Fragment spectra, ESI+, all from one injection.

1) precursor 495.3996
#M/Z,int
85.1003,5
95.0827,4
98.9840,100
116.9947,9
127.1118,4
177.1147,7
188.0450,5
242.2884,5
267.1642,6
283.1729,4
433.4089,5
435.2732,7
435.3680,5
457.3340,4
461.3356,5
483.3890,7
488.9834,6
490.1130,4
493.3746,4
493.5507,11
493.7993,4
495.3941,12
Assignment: Best ion formula, uncertain: C26H57NO5P+. What was isolated is the M+1 isotope of that ion. RT 542 s.

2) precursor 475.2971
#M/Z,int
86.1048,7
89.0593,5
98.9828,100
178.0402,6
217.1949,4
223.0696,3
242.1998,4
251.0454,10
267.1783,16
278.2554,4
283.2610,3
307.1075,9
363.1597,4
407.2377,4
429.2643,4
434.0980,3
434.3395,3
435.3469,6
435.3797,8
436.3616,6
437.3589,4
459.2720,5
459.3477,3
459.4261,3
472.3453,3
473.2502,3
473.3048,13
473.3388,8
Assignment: Best ion formula, uncertain: C28H44O4P+. This scan alone may not settle the call. RT 542 s.

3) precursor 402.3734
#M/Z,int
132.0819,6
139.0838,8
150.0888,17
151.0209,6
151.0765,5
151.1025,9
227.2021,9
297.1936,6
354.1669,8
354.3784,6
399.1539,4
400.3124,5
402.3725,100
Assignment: Best ion formula, uncertain: C27H48NO+. This scan alone may not settle the call. RT 545 s.

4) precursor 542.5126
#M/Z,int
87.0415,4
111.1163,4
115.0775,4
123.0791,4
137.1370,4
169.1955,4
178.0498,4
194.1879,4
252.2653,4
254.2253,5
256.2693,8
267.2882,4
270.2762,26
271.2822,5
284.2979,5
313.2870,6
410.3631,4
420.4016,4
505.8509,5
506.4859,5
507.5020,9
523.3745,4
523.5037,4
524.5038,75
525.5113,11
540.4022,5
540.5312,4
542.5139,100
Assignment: Best ion formula, uncertain: C33H68NO4+. RT 546 s.
Peak assignments: 111.1163 C8H15+ | 123.0791 C8H11O+ | 169.1955 C12H25+ | 524.5038 C33H66NO3+ | 542.5139 C33H68NO4+ (precursor)

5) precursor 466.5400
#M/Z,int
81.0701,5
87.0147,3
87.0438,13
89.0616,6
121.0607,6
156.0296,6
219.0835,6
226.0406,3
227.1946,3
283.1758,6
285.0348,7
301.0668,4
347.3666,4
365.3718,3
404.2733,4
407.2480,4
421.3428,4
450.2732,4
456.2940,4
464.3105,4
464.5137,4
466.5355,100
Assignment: Fragments with one fitting formula: 156.0296 C6H6NO4+, 87.0438 C4H7O2+, 81.0701 C6H9+. No formula scored well. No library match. RT 547 s.

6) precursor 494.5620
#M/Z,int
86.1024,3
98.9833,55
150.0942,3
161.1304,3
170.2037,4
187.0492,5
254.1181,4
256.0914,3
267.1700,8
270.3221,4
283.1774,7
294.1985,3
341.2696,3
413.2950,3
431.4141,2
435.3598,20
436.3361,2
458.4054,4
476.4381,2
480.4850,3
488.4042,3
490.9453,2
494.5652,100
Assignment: Best ion formula, uncertain: C34H72N+. This scan alone may not settle the call. RT 547 s.

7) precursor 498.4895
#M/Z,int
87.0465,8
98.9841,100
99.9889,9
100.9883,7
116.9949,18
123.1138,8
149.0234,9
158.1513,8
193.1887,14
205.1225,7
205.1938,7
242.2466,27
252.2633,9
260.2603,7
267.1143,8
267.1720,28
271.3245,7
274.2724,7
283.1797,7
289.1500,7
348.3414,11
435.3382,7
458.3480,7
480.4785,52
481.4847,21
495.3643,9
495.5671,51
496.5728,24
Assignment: Best ion formula, uncertain: C31H64NO3+. Some main peaks are unassigned, so the spectrum may be mixed. RT 549 s.

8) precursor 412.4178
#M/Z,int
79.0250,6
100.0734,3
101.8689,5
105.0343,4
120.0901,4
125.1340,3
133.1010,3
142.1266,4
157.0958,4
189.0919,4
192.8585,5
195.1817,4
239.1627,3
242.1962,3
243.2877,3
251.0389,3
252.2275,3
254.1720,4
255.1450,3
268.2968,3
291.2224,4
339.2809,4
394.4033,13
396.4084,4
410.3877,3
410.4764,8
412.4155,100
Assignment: Best ion formula, uncertain: C26H54NO2+. This scan alone may not settle the call. RT 551 s.

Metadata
Organism or sample type: Homo sapiens
Acquired on: maXis
Study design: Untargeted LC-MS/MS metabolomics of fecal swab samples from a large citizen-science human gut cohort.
Material: feces
Extract: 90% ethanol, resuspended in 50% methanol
Clinical group: healthy
Project: AmericanGut3K dataset
Repository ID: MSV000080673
